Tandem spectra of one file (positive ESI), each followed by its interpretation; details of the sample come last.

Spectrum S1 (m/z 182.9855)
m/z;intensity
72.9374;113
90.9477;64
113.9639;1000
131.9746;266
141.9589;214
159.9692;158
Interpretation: Reads as inorganic or metal-containing ion. Observed at 4 s.

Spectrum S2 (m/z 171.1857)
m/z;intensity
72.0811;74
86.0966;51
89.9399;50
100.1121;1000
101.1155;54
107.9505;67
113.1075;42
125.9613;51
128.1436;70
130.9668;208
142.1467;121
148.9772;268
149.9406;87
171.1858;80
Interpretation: Ion C10H23N2+, likely [M+H]+ of C10H22N2; structure open. Observed at 4 s.
Ranked candidates for C10H22N2 [M+H]+: N,N,N',N'-tetraethylethene-1,2-diamine, CCN(C=CN(CC)CC)CC 0.17 | none of these 0.83
Peak formulas, by exact mass: 171.1858 C10H23N2+ precursor | 128.1436 C8H18N+ (loss of C2H5N) | 113.1075 C6H13N2+ (loss of C4H10) | 100.1121 C6H14N+ (loss of C4H9N) | 86.0966 C5H12N+ (loss of C5H11N) | 72.0811 C4H10N+ (loss of C6H13N)

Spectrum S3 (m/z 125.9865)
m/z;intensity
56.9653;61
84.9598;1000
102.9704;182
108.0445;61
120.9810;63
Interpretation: Likely calcium adduct ion: CaC3H4NO2+. Observed at 4 s.

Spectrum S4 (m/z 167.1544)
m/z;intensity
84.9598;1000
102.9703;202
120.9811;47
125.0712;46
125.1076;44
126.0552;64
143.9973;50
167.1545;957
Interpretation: Ion formula probably C10H19N2+. The call may need more than this one scan. Some main peaks are unassigned, so the spectrum may be mixed. Observed at 5 s.

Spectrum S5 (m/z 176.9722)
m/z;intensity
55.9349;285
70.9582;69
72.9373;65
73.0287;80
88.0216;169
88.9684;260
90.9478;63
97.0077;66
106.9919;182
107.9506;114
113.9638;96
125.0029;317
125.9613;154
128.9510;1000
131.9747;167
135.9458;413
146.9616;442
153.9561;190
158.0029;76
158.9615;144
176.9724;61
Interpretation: Reads as inorganic or metal-containing ion. Observed at 5 s.

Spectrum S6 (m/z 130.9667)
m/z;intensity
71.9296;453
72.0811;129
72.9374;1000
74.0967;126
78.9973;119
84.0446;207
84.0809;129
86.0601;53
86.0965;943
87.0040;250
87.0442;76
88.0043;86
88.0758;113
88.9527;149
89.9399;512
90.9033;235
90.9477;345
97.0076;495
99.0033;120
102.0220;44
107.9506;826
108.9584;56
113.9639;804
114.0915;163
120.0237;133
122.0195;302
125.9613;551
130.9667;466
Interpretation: Likely iron adduct ion: FeC2H5NO2+. Observed at 5 s.

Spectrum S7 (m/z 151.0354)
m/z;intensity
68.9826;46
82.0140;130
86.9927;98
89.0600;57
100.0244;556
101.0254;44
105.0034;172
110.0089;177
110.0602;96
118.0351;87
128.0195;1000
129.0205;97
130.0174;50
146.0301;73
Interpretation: Likely magnesium adduct ion: MgC5H7N2O2+. Observed at 5 s.

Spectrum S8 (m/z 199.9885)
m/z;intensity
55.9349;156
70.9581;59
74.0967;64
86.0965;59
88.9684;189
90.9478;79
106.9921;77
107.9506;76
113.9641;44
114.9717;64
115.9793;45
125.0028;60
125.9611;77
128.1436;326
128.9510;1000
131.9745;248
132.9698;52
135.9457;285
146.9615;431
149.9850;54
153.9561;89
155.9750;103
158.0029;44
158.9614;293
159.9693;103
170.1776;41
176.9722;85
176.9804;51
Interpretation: Reads as inorganic or metal-containing ion. Observed at 5 s.

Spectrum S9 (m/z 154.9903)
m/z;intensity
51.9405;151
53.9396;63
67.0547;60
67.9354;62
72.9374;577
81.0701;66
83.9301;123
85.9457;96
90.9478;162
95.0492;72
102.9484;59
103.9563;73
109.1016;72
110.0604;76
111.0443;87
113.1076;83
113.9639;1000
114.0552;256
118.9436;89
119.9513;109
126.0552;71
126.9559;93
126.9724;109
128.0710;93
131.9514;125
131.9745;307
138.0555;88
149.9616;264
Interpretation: Reads as inorganic or metal-containing ion. Observed at 6 s.

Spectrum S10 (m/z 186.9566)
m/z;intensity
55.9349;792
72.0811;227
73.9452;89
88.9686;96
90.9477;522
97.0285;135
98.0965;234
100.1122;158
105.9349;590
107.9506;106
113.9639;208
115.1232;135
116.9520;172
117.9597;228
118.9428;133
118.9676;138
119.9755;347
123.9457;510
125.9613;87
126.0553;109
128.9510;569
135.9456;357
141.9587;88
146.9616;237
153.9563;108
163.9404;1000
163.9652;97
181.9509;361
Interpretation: Reads as inorganic or metal-containing ion. Observed at 7 s.

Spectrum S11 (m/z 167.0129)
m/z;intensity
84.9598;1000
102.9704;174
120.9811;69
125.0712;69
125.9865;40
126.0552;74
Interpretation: Likely calcium adduct ion: CaC5H7N2O2+. Observed at 8 s.

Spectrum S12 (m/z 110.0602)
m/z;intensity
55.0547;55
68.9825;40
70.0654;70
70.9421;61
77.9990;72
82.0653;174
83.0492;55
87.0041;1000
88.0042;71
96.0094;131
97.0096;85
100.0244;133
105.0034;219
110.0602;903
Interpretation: Ion formula C6H8NO+; adduct and structure open. This scan alone may not settle the call. Some main peaks are unassigned, so the spectrum may be mixed. Observed at 8 s.

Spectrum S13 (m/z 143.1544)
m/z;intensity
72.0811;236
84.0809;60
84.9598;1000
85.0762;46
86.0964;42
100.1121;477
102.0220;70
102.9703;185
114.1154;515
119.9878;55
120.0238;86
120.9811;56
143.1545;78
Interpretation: Ion C8H19N2+, likely [M+H]+ of C8H18N2; structure open. Observed at 13 s.
Peak formulas, by exact mass: 143.1545 C8H19N2+ precursor | 100.1121 C6H14N+ (loss of C2H5N) | 86.0964 C5H12N+ (loss of C3H7N) | 85.0762 C4H9N2+ (loss of C4H10) | 84.0809 C5H10N+ (loss of C3H9N) | 72.0811 C4H10N+ (loss of C4H9N)

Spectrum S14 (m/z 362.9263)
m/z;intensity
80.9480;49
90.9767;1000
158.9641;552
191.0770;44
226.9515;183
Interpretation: Reads as inorganic or metal-containing ion. Observed at 13 s.

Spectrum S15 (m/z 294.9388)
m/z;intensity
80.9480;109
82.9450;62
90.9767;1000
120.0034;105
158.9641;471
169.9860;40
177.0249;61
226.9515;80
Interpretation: Likely salt cluster ion: C4O4F6Na3+. Observed at 13 s.

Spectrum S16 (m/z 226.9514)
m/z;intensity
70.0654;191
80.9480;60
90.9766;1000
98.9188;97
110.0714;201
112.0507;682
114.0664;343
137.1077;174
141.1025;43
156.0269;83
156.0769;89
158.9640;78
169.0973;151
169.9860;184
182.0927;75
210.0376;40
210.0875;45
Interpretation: Likely salt cluster ion: C3HO4F3Na3+. This scan alone may not settle the call. Observed at 14 s.

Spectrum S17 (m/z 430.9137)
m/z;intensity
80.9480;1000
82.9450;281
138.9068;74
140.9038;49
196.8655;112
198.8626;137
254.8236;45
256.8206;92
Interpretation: Reads as inorganic or metal-containing ion. Observed at 14 s.

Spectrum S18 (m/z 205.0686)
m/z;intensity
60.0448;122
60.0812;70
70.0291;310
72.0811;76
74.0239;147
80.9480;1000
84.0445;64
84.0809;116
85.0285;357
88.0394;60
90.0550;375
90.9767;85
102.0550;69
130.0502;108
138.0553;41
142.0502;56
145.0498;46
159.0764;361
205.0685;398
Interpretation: By mass alone: 159.0764 C6H11N2O3+, 130.0502 C5H8NO3+, 102.0550 C4H8NO2+, 88.0394 C3H6NO2+, 84.0809 C5H10N+, 84.0445 C4H6NO+, 74.0239 C2H4NO2+, 70.0291 C3H4NO+, 60.0448 C2H6NO+. Observed at 16 s.

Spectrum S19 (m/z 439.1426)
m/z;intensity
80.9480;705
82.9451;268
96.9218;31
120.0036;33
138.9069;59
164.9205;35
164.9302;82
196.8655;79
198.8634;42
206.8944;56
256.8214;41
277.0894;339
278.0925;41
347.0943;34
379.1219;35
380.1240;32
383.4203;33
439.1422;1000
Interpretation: Ion C15H28NaO13+, likely [M+Na]+ of C15H28O13; structure open. Observed at 16 s.

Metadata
Species: Mus musculus
Instrument: Q Exactive
Material: feces
Data set: Mono-Colonized GF Reporter Mice
